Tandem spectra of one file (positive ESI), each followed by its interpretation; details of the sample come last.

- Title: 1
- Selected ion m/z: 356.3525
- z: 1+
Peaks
85.1013 [21] "C6H13+",
94.0233 [29],
104.0707 [191] "C4H10NO2+",
270.0032 [9],
356.3528 [999] "C22H46NO2+ precursor"
//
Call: Likely formula C22H45NO2 ([M+H]+, ion C22H46NO2+). Estimated probability 0.73. Eluted at 5.9 min.

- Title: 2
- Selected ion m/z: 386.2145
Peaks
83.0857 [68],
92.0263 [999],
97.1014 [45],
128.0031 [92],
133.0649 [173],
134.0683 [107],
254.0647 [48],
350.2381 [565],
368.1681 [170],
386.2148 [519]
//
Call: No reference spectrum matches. Formula: undetermined. Losses from the precursor: HCl to 350.2381. Low-mass fragments fit 83.0857 C6H11+. Eluted at 5.4 min.

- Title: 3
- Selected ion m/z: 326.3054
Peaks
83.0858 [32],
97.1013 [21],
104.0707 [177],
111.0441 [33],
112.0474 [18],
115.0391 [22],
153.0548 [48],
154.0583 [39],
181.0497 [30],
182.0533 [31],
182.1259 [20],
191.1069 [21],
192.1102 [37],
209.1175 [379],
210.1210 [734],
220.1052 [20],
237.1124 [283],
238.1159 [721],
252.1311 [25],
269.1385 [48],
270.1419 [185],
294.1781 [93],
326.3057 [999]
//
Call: Tentative composition C20H40NO2+. Some main peaks are unassigned, so the spectrum may be mixed. Eluted at 4.9 min.

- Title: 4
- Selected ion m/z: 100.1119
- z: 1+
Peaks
83.0858 [250] "C6H11+ (loss of NH3)",
94.1294 [13],
100.1122 [999] "C6H14N+ precursor"
//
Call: Ion formula C6H14N+; adduct and structure open. A better scan would help confirm this. Estimated probability 0.98. Eluted at 9.7 min.

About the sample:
Organism: Homo sapiens
MS platform: Q Exactive
Preparation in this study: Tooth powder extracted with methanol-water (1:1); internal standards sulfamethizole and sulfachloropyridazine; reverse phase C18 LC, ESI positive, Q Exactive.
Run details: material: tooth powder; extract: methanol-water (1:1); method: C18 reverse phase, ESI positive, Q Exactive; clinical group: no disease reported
Title: phase2 1000 teeth
MassIVE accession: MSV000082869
